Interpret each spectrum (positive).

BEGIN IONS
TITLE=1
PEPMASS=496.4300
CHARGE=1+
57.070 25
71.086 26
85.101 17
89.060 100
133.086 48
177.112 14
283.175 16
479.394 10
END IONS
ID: Small ions: 89.060 C4H9O2+, 85.101 C6H13+, 71.086 C5H11+, 57.070 C4H9+. Often a marker: 89.060 (polyethylene glycol unit); isomers are possible. It comes off at 5.0 min.

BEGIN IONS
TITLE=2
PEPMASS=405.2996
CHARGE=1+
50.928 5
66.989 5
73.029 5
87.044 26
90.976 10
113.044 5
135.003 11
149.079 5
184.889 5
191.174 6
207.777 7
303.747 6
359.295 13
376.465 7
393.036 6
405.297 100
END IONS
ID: Neutral losses: CH2O2 to 359.295. Small ions: 87.044 C4H7O2+, 73.029 C3H5O2+. It comes off at 5.0 min.

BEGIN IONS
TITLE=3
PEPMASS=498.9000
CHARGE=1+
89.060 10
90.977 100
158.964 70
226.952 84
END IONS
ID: Likely salt cluster ion: C7H3O10F6Na6+. (p = 0.96). It comes off at 5.0 min.

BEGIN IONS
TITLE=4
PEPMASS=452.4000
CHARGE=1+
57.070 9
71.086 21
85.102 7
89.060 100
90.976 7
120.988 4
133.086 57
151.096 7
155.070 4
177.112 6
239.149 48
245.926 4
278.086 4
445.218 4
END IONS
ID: Small ions: 89.060 C4H9O2+, 85.102 C6H13+, 71.086 C5H11+, 57.070 C4H9+. Often a marker: 89.060 (polyethylene glycol unit); isomers are possible. It comes off at 5.0 min.

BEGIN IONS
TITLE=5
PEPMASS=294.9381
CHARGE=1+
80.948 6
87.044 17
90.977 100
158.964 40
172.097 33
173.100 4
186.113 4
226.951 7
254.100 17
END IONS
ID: Reads as inorganic or metal-containing ion. (p = 0.80). It comes off at 5.1 min.

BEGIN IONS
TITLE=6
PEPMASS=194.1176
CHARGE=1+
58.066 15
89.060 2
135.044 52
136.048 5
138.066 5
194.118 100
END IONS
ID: [M]+ of C11H16NO2; a weak lead is (4-carboxyphenyl)methyl-trimethylazanium, C[N+](C)(C)Cc1ccc(C(=O)O)cc1 or something close to it. (p = 0.52). It comes off at 5.1 min.
Ranked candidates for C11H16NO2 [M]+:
(4-carboxyphenyl)methyl-trimethylazanium, C[N+](C)(C)Cc1ccc(C(=O)O)cc1 0.39
(3-carboxyphenyl)methyl-trimethylazanium, C[N+](C)(C)Cc1cccc(C(=O)O)c1 0.06
not listed 0.55
Annotated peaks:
m/z 58.066 C3H8N+
m/z 135.044 C8H7O2+ (loss of C3H9N)
m/z 194.118 precursor

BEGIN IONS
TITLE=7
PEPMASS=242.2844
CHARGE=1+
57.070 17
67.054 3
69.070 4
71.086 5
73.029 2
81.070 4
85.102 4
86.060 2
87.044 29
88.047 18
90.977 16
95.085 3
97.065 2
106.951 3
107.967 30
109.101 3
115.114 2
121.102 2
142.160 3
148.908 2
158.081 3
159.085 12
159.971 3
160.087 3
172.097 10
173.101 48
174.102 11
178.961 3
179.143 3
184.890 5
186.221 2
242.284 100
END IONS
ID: The ion is C16H36N+. Some main peaks are unassigned, so the spectrum may be mixed. It comes off at 5.0 min.

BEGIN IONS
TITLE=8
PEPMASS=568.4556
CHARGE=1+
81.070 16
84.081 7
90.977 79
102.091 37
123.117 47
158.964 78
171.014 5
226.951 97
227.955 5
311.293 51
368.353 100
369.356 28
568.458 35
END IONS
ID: The ion is C33H62NO6+. A better scan would help confirm this. It comes off at 5.1 min.

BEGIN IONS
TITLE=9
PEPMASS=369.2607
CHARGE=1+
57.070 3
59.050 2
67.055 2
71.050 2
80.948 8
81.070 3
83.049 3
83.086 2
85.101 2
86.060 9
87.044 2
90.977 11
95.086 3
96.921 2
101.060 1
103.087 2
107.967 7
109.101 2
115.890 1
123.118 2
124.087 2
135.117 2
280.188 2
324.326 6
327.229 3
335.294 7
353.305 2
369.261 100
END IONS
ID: The ion is C19H38NaO5+. This ion alone may not settle the call. It comes off at 5.0 min.

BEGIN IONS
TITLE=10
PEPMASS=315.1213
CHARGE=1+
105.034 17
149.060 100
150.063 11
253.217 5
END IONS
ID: [M+H]+ of C18H18O5, probably Diethylene glycol dibenzoate, O=C(OCCOCCOC(=O)c1ccccc1)c1ccccc1. (p = 0.83). It comes off at 5.1 min.
Ranked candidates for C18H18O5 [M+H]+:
Diethylene glycol dibenzoate, O=C(OCCOCCOC(=O)c1ccccc1)c1ccccc1 0.83
not listed 0.17
Annotated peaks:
m/z 105.034 C7H5O+ benzoyl
m/z 149.060 C9H9O2+ (*CCOC(=O)c1ccccc1)

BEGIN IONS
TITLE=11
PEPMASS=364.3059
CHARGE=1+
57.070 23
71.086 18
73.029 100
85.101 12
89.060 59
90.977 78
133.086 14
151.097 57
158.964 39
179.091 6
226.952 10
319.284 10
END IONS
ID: [M+NH4]+ of C19H38O5; a weak lead is 2-[2-(2-dodecoxyethoxy)ethoxy]ethyl formate, CCCCCCCCCCCCOCCOCCOCCOC=O or something close to it. (p = 0.52). It comes off at 5.0 min.
Ranked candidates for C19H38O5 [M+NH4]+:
2-[2-(2-dodecoxyethoxy)ethoxy]ethyl formate, CCCCCCCCCCCCOCCOCCOCCOC=O 0.52
CCCCCCCCCCCOC=COCCOCCOCCO (in silico) 0.03
not listed 0.45
Annotated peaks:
m/z 57.070 C4H9+
m/z 71.086 C5H11+
m/z 73.029 C3H5O2+
m/z 85.101 C6H13+
m/z 151.097 C6H15O4+
m/z 179.091 C7H15O5+
m/z 319.284 C18H39O4+ (loss of CH3NO)

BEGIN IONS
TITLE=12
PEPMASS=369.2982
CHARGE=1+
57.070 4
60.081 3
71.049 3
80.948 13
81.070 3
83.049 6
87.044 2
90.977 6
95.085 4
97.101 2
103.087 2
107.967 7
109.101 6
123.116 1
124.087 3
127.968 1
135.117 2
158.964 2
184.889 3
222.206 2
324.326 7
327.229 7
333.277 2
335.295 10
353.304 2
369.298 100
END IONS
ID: Tentative composition C22H41O4+. A better scan would help confirm this. It comes off at 5.1 min.

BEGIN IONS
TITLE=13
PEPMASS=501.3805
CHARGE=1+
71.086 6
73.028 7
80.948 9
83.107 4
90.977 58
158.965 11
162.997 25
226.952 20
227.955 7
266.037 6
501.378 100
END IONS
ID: Tentative composition C28H53O7+. A better scan would help confirm this. Some main peaks are unassigned, so the spectrum may be mixed. It comes off at 5.0 min.

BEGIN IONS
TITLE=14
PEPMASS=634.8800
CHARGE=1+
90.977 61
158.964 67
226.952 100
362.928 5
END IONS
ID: Reads as inorganic or metal-containing ion. (p = 0.80). It comes off at 5.0 min.

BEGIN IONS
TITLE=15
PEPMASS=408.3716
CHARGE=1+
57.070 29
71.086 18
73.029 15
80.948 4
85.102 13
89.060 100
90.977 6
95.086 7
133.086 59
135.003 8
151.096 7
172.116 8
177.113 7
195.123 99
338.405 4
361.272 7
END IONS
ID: Small ions: 95.086 C7H11+, 89.060 C4H9O2+, 85.102 C6H13+, 73.029 C3H5O2+, 71.086 C5H11+, 57.070 C4H9+. Often a marker: 89.060 (polyethylene glycol unit); isomers are possible. It comes off at 5.0 min.

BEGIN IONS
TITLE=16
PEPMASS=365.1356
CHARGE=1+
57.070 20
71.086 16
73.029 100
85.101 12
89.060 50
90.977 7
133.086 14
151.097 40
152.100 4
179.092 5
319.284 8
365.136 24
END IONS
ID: Ion C20H22NaO5+, likely [M+Na]+ of C20H22O5; structure open. Class: Benzene and substituted derivatives. This ion alone may not settle the call. (p = 0.81). It comes off at 5.0 min.
Annotated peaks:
m/z 57.070 C4H9+
m/z 71.086 C5H11+
m/z 73.029 C3H5O2+
m/z 85.101 C6H13+
m/z 151.097 C6H15O4+
m/z 179.092 C7H15O5+
m/z 365.136 precursor

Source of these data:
Instrument: Q Exactive
Sample: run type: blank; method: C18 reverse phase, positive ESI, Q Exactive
Tags: SEED, untargeted metabolomics, fecal
MassIVE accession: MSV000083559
